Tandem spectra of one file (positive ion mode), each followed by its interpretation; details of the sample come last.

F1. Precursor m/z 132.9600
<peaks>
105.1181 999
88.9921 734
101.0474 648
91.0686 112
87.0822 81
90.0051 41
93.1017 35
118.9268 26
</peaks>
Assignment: Likely inorganic or metal-containing ion. A better scan would help confirm this. (p = 0.78). RT = 11.1 min

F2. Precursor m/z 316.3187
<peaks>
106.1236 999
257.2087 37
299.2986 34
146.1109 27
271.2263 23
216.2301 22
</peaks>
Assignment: Best ion formula, uncertain: C19H42NO2+. A better scan would help confirm this. Much of the strong signal is not assigned to this ion. RT = 11.1 min

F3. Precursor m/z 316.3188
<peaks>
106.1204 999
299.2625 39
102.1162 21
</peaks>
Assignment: Best ion formula, uncertain: C19H42NO2+. A better scan would help confirm this. Much of the strong signal is not assigned to this ion. RT = 11.1 min

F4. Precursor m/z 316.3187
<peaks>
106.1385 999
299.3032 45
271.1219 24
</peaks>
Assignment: Best ion formula, uncertain: C19H42NO2+. A better scan would help confirm this. Much of the strong signal is not assigned to this ion. RT = 11.1 min

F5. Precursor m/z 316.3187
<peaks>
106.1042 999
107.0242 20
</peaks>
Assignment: Best ion formula, uncertain: C19H42NO2+. A better scan would help confirm this. Much of the strong signal is not assigned to this ion. RT = 11.2 min

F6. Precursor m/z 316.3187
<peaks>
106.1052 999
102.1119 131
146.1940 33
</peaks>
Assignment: Best ion formula, uncertain: C19H42NO2+. A better scan would help confirm this. Much of the strong signal is not assigned to this ion. RT = 11.2 min

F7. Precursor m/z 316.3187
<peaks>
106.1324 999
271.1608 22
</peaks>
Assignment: Best ion formula, uncertain: C19H42NO2+. A better scan would help confirm this. Much of the strong signal is not assigned to this ion. RT = 11.2 min

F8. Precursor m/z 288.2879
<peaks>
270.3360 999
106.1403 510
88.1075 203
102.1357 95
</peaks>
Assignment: Best ion formula, uncertain: C17H38NO2+. A better scan would help confirm this. Much of the strong signal is not assigned to this ion. RT = 11.2 min

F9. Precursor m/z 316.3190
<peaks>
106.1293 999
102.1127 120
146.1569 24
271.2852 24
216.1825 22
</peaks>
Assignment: Best ion formula, uncertain: C19H42NO2+. A better scan would help confirm this. Much of the strong signal is not assigned to this ion. RT = 11.2 min

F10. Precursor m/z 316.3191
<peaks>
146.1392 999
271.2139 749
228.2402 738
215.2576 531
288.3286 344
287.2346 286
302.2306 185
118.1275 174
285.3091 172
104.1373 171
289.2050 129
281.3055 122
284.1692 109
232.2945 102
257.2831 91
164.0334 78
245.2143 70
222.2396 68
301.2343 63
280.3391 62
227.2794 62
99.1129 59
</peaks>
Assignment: Best ion formula, uncertain: C19H42NO2+. A better scan would help confirm this. Much of the strong signal is not assigned to this ion. RT = 11.2 min

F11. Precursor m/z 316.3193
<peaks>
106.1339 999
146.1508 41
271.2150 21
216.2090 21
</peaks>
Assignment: Best ion formula, uncertain: C19H42NO2+. A better scan would help confirm this. Much of the strong signal is not assigned to this ion. RT = 11.2 min

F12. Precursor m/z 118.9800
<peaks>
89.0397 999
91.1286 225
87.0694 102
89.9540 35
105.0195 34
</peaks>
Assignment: Likely inorganic or metal-containing ion. A better scan would help confirm this. (p = 0.78). RT = 11.3 min

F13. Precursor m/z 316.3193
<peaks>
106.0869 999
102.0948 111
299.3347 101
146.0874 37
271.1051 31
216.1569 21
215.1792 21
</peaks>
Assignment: Best ion formula, uncertain: C19H42NO2+. (p = 0.69). RT = 11.3 min

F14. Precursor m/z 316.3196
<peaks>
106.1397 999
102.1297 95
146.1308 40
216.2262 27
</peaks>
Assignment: Best ion formula, uncertain: C19H42NO2+. A better scan would help confirm this. Much of the strong signal is not assigned to this ion. RT = 11.3 min

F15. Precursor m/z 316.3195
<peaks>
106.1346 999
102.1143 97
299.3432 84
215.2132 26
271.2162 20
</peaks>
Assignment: Best ion formula, uncertain: C19H42NO2+. A better scan would help confirm this. Much of the strong signal is not assigned to this ion. RT = 11.3 min

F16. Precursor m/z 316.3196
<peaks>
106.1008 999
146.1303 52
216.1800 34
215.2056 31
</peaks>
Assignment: Best ion formula, uncertain: C19H42NO2+. A better scan would help confirm this. Much of the strong signal is not assigned to this ion. RT = 11.3 min

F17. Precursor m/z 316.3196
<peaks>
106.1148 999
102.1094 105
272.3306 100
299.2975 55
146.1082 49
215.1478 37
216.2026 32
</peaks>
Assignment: Best ion formula, uncertain: C19H42NO2+. A better scan would help confirm this. Much of the strong signal is not assigned to this ion. RT = 11.3 min

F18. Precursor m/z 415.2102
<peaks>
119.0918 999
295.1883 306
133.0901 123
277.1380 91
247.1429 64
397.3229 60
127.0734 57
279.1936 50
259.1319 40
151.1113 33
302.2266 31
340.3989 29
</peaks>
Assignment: Best ion formula, uncertain: C24H31O6+. A better scan would help confirm this. RT = 11.3 min

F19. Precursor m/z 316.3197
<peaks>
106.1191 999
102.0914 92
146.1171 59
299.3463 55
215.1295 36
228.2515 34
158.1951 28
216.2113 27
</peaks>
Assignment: Best ion formula, uncertain: C19H42NO2+. A better scan would help confirm this. Much of the strong signal is not assigned to this ion. RT = 11.3 min

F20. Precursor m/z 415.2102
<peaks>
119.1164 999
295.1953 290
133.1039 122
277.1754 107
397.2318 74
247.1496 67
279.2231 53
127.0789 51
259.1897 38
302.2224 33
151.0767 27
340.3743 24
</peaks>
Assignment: Best ion formula, uncertain: C22H32NaO6+. A better scan would help confirm this. Much of the strong signal is not assigned to this ion. RT = 11.3 min

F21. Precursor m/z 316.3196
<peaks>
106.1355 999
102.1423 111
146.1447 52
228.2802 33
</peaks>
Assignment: Best ion formula, uncertain: C19H42NO2+. A better scan would help confirm this. Much of the strong signal is not assigned to this ion. RT = 11.4 min

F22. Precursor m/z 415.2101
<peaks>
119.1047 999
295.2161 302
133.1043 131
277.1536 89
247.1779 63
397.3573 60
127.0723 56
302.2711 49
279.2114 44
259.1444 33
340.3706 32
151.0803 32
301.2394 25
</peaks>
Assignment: Best ion formula, uncertain: C22H32NaO6+. A better scan would help confirm this. Much of the strong signal is not assigned to this ion. RT = 11.4 min

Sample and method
Organism: Homo sapiens
Mass spectrometer: LTQ Orbitrap Velos (Thermo Scientific)
Preparation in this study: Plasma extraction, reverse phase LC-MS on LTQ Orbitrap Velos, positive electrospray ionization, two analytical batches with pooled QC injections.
Material: maternal plasma
Project: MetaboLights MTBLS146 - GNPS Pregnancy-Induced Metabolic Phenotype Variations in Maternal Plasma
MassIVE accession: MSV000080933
